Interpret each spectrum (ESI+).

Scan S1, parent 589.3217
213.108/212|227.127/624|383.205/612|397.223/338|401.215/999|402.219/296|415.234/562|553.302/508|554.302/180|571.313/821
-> Ion formula probably C29H49O12+. It comes off at 233 s.
Peak assignments: 571.313 C29H47O11+ loss of H2O | 553.302 C29H45O10+ loss of 2 H2O | 415.234 C21H35O8+ | 401.215 C20H33O8+ | 397.223 C21H33O7+ | 383.205 C20H31O7+ | 227.127 C12H19O4+

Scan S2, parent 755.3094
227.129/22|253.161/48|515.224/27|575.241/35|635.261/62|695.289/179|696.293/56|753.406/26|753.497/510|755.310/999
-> Ion formula probably C34H52NaO17+. A better scan would help confirm this. It comes off at 230 s.

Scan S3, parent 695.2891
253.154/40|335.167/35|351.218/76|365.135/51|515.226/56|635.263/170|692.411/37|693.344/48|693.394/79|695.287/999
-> Ion formula probably C32H48NaO15+. A better scan would help confirm this. Estimated probability 0.80. It comes off at 230 s.
Peak assignments: 695.287 C32H48NaO15+ (precursor) | 635.263 C30H44NaO13+ loss of C2H4O2 | 351.218 C20H31O5+ | 253.154 C16H22NaO+

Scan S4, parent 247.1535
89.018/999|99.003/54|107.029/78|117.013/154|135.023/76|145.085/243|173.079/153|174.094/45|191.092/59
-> Ion formula probably C12H23O5+. A better scan would help confirm this. Much of the strong signal is not assigned to this ion. It comes off at 231 s.

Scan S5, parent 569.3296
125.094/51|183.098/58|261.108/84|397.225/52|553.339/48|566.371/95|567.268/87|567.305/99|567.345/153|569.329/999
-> Ion formula probably C30H49O10+. A better scan would help confirm this. It comes off at 232 s.

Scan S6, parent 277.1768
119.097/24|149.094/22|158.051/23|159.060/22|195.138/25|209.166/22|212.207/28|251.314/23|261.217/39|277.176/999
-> Ion formula probably C15H26NaO3+. A better scan would help confirm this. It comes off at 230 s.

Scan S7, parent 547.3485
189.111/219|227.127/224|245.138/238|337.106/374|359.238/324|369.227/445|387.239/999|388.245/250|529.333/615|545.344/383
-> Ion formula probably C28H51O10+. It comes off at 232 s.
Peak assignments: 529.333 C28H49O9+ loss of H2O | 387.239 C20H35O7+ | 369.227 C20H33O6+ | 359.238 C19H35O6+ | 245.138 C12H21O5+ | 227.127 C12H19O4+ | 189.111 C9H17O4+

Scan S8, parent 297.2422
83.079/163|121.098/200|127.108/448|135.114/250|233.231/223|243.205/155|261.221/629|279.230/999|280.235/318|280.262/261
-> Composition C18H33O3+; not identified further. A better scan would help confirm this. Much of the strong signal is not assigned to this ion. It comes off at 230 s.

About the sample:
Species: Homo sapiens
Acquired on: maXis
Clinical group: healthy
Material: skin
Project: DrugMetabolism
Tags: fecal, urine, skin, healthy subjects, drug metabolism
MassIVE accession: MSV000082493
